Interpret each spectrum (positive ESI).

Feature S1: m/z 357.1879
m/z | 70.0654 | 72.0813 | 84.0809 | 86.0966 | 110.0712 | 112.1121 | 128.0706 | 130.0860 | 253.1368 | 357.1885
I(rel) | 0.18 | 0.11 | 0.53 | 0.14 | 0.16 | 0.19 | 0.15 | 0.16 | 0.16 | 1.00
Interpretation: Low-mass fragments fit 130.0860 C6H12NO2+, 128.0706 C6H10NO2+, 112.1121 C7H14N+, 110.0712 C5H8N3+, 86.0966 C5H12N+, 84.0809 C5H10N+, 72.0813 C4H10N+, 70.0654 C4H8N+. Often a marker: 110.0712 (histidine immonium), 86.0966 (leucine or isoleucine immonium), 84.0809 (lysine or pipecolate immonium); isomers are possible. Ranked ion formulas (unconfirmed): C14H25N6O5+ (79% of fragment height). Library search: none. Eluted at 2.1 min.

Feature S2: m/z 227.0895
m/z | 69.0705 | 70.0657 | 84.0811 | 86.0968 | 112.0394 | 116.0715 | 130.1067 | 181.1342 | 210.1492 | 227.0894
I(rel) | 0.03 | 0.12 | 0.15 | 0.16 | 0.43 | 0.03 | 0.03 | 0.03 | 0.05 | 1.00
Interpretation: Low-mass fragments fit 84.0811 C5H10N+, 70.0657 C4H8N+. Often a marker: 84.0811 (lysine or pipecolate immonium), 70.0657 (proline immonium); isomers are possible. No formula scored well. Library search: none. Eluted at 2.1 min.

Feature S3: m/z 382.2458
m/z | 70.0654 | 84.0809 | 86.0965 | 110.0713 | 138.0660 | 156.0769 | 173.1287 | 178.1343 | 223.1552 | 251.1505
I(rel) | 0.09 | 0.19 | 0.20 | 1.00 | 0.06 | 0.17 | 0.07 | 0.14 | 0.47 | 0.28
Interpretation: [M+H]+ of C18H31N5O4; a weak lead is CCC(C)C(NC(=O)C(Cc1cnc[nH]1)NC(=O)C(N)CC(C)C)C(=O)O or something close to it. Likely class: Polypeptides. Eluted at 2.1 min.
Peak formulas, by exact mass: 70.0654 C4H8N+; 84.0809 C5H10N+; 86.0965 C5H12N+; 110.0713 C5H8N3+; 138.0660 C6H8N3O+; 156.0769 C6H10N3O2+; 173.1287 C8H17N2O2+; 178.1343 C10H16N3+; 223.1552 C11H19N4O+; 251.1505 C12H19N4O2+

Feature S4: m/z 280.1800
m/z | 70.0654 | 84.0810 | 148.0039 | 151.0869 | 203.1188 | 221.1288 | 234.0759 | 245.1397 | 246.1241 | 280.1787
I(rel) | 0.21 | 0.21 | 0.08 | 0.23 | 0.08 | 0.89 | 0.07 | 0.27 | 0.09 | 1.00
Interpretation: Low-mass fragments fit 84.0810 C5H10N+, 70.0654 C4H8N+. Often a marker: 84.0810 (lysine or pipecolate immonium), 70.0654 (proline immonium); isomers are possible. No formula scored well. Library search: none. Eluted at 2.1 min.

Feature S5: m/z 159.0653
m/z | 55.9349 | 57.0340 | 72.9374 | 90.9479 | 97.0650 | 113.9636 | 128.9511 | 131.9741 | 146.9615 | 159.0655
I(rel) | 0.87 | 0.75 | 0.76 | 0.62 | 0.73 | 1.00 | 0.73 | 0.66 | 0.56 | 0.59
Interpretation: Low-mass fragments fit 97.0650 C6H9O+, 57.0340 C3H5O+. No formula scored well. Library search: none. Eluted at 2.1 min.

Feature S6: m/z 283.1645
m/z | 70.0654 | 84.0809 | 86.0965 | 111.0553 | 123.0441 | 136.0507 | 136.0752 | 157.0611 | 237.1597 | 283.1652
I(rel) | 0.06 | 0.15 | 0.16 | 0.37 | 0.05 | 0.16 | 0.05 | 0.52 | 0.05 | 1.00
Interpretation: Ion formula probably C14H23N2O4+. This ion alone may not settle the call. Eluted at 2.1 min.
Peak formulas, by exact mass: 70.0654 C4H8N+; 84.0809 C5H10N+; 86.0965 C5H12N+; 111.0553 C5H7N2O+; 123.0441 C7H7O2+; 136.0752 C8H10NO+; 157.0611 C6H9N2O3+; 237.1597 C13H21N2O2+; 283.1652 C14H23N2O4+ precursor

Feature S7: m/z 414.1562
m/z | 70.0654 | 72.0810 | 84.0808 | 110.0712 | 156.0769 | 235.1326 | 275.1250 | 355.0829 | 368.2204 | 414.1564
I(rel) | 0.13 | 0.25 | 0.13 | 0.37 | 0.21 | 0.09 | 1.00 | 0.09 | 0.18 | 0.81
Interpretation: Low-mass fragments fit 156.0769 C6H10N3O2+, 110.0712 C5H8N3+, 84.0808 C5H10N+, 72.0810 C4H10N+, 70.0654 C4H8N+. Often a marker: 110.0712 (histidine immonium); isomers are possible. No formula scored well. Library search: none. Eluted at 2.1 min.

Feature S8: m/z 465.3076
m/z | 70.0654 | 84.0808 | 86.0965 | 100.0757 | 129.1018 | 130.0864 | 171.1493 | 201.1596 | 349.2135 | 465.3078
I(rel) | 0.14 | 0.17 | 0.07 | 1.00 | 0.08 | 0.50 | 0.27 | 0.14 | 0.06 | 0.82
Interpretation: C24H41N4O5+; most likely C24H40N4O5 as [M+H]+. No structure assigned. Eluted at 2.1 min.
Peak formulas, by exact mass: 70.0654 C4H8N+; 84.0808 C5H10N+; 86.0965 C5H12N+; 100.0757 C5H10NO+; 129.1018 C6H13N2O+; 130.0864 C6H12NO2+; 171.1493 C9H19N2O+; 201.1596 C10H21N2O2+; 349.2135 C19H29N2O4+; 465.3078 C24H41N4O5+ precursor
Ranked candidates for C24H40N4O5 [M+H]+: CC(=O)NCCCNCCCCN(CCCNC(=O)C(C)O)C(=O)CCc1ccc(O)cc1 (in silico): 11%; something else: 89%

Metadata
Species: Mus musculus
MS platform: Q Exactive
Run details: strain: C57BL/6N; sleep: sleep deprivation; extract: methanol-water (1:1); material: stool; method: C18 reverse phase, positive mode, Q Exactive; latitude and longitude as deposited: 42.06 N, 87.67 W; time: pre sleep deprivation; treatment: MV
Project: ONR Primary - Stool
Keywords: sleep, GNPS, ONR, Stool, Metabolomics
